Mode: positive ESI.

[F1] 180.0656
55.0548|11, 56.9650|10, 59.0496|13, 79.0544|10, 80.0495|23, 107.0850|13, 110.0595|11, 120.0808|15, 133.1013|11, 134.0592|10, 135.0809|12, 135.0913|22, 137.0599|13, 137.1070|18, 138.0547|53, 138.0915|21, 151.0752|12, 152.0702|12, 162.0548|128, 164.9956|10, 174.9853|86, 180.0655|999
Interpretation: C9H10NO3+; most likely C9H9NO3 as [M+H]+. No structure assigned. RT 2.6 min.
Possible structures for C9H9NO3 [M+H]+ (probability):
- 3-hydroxy-2-methyl-2,3-dihydro-1H-indole-5,6-dione, CC1NC2=CC(=O)C(=O)C=C2C1O, p=0.16
- 6-hydroxy-4,5-dihydro-3H-1,5-benzoxazepin-2-one, O=C1CCNc2c(O)cccc2O1, p=0.08
- Adrenochrome, CN1CC(O)C2=CC(=O)C(=O)C=C21, p=0.07
- not listed, p=0.69
Annotated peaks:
- 180.0655 = C9H10NO3+ (precursor)
- 162.0548 = C9H8NO2+
- 152.0702 = C8H10NO2+
- 138.0547 = C7H8NO2+
- 137.0599 = C8H9O2+
- 134.0592 = C8H8NO+
- 110.0595 = C6H8NO+
- 80.0495 = C5H6N+
- 79.0544 = C6H7+
- 59.0496 = C3H7O+
- 55.0548 = C4H7+

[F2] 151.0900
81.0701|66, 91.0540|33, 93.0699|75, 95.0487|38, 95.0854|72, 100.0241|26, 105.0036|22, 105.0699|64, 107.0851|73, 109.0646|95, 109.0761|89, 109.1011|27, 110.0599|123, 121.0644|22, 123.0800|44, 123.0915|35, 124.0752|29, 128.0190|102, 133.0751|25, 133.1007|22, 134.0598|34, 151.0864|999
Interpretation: No confident match or formula. RT 2.8 min.

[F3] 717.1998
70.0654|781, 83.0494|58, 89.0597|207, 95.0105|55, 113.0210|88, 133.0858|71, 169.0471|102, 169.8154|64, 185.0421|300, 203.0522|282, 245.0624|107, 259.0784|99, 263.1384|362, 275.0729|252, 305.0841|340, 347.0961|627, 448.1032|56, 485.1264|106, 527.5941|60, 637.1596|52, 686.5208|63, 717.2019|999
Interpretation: Small ions: 133.0858 C6H13O3+, 89.0597 C4H9O2+, 83.0494 C5H7O+, 70.0654 C4H8N+. Often a marker: 89.0597 (polyethylene glycol unit), 70.0654 (proline immonium); isomers are possible. RT 3.7 min.

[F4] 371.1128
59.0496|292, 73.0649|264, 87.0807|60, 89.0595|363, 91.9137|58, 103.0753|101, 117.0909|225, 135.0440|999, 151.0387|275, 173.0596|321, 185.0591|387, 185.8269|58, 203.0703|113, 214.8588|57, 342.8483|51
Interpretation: Best ion formula, uncertain: C20H19O7+. RT 3.7 min.
Annotated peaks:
- 203.0703 = C12H11O3+
- 185.0591 = C12H9O2+
- 173.0596 = C11H9O2+
- 151.0387 = C8H7O3+
- 135.0440 = C8H7O2+
- 103.0753 = C5H11O2+
- 89.0595 = C4H9O2+
- 87.0807 = C5H11O+
- 73.0649 = C4H9O+
- 59.0496 = C3H7O+

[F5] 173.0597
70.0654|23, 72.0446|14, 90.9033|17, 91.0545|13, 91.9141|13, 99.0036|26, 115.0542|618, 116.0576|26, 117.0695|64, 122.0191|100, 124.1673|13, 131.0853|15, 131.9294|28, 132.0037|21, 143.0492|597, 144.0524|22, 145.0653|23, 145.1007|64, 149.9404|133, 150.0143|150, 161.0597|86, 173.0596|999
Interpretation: Best ion formula, uncertain: C11H9O2+. This ion alone may not settle the call. RT 3.7 min.
Annotated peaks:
- 173.0596 = C11H9O2+ (precursor)
- 143.0492 = C10H7O+
- 117.0695 = C9H9+
- 115.0542 = C9H7+

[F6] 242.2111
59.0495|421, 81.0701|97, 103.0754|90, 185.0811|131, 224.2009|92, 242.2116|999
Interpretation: C14H28NO2+; most likely C14H27NO2 as [M+H]+. No structure assigned. RT 4.5 min.
Annotated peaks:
- 242.2116 = C14H28NO2+ (precursor)
- 224.2009 = C14H26NO+
- 103.0754 = C5H11O2+
- 81.0701 = C6H9+
- 59.0495 = C3H7O+

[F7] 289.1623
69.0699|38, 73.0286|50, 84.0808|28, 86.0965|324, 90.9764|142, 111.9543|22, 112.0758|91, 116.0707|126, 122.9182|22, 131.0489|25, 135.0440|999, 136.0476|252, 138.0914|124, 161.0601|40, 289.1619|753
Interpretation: Tentatively Piperanine, O=C(C=CCCc1ccc2c(c1)OCO2)N1CCCCC1 (C17H21NO3, [M+H]+). The selected precursor is its M+1 isotope peak. RT 5.2 min.

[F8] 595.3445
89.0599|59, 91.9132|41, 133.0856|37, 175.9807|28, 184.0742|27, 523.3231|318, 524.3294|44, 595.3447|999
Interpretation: Best ion formula, uncertain: C30H52NaO10+. RT 9.2 min.
Possible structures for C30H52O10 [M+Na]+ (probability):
- CC(C)CCCCCCCCCCCCCCC(=O)OC(C)C(=O)OC(C)C(=O)OC(C)C(=O)OC(C)C(=O)O, p=0.42
- not listed, p=0.58
Annotated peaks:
- 595.3447 = C30H52NaO10+ (precursor)
- 523.3231 = C27H48NaO8+
- 133.0856 = C6H13O3+
- 89.0599 = C4H9O2+

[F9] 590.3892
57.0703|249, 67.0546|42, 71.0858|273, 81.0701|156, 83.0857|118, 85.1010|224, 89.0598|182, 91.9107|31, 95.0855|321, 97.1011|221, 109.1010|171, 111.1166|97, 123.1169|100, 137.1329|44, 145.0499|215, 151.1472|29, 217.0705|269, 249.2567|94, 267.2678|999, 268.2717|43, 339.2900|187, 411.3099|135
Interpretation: Formula candidates: C30H56NO10+ (score 0.73, explains 98%). Assuming C30H56NO10+: fragment formulas: 411.3099 C24H43O5+, 339.2900 C21H39O3+, 267.2678 C18H35O+, 249.2567 C18H33+, 217.0705 C9H13O6+, 145.0499 C6H9O4+, 137.1329 C10H17+, 123.1169 C9H15+, 111.1166 C8H15+, 109.1010 C8H13+, 97.1011 C7H13+, 95.0855 C7H11+, 89.0598 C4H9O2+, 85.1010 C6H13+, 83.0857 C6H11+, 81.0701 C6H9+, 71.0858 C5H11+, 67.0546 C5H7+, 57.0703 C4H9+. RT 9.2 min.

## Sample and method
Species: Homo sapiens
Acquired on: Q Exactive
Extract: 80% methanol
Time: 12:00 h
Material: saliva
Project: SEED - Saliva Dataset
MassIVE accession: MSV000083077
